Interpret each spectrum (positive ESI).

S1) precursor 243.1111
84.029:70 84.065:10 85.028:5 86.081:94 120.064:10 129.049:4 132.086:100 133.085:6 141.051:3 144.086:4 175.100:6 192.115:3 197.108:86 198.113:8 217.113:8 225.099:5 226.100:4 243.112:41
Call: Fragments with one fitting formula: 120.064 C4H10NO3+, 85.028 C4H5O2+. It comes off at 2.3 min.

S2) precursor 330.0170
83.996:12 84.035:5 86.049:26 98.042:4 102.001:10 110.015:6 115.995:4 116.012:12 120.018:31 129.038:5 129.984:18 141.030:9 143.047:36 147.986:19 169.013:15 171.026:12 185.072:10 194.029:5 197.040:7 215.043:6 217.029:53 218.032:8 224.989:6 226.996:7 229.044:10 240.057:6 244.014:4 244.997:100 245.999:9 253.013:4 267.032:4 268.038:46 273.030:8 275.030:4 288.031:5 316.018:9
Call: Tentative formulas, best first: C12H13NO6PS+, score 0.08. It comes off at 2.5 min.

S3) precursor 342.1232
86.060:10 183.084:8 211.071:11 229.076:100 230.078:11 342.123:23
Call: Fragments with one fitting formula: 86.060 C4H8NO+. It comes off at 2.4 min.

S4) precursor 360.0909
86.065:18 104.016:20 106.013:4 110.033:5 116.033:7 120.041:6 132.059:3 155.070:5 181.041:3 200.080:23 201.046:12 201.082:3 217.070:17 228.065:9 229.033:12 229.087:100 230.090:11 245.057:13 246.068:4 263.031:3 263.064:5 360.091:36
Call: Fragments with one fitting formula: 116.033 C4H6NO3+, 110.033 C4H4N3O+. It comes off at 2.4 min.

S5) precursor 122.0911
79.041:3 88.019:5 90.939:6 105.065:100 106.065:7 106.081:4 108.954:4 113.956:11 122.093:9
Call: Neutral losses: NH3 to 105.065. Fragments with one fitting formula: 105.065 C3H9N2O2+. It comes off at 10.3 min.

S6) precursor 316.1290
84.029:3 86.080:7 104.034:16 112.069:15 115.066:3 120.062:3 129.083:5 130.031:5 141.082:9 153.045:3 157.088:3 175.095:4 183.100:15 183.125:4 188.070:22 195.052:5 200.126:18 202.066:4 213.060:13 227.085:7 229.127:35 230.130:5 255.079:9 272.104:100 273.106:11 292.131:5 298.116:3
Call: Tentative composition C16H18N3O4+. It comes off at 2.3 min.

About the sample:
Organism listed for the study: Homo sapiens
Acquired on: maXis
Study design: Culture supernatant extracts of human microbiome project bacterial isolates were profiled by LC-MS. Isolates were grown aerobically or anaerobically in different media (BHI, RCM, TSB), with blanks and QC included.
Run details: strain: Ralstonia sp. 5 2 56FAA; medium: tryptic soy broth; material: culture supernatant; extract: SPE, 100% methanol elution; method: C18 reverse phase, positive ESI, maXis Impact HD; setting: aerobic
Project: HMP cultures full set
Accession: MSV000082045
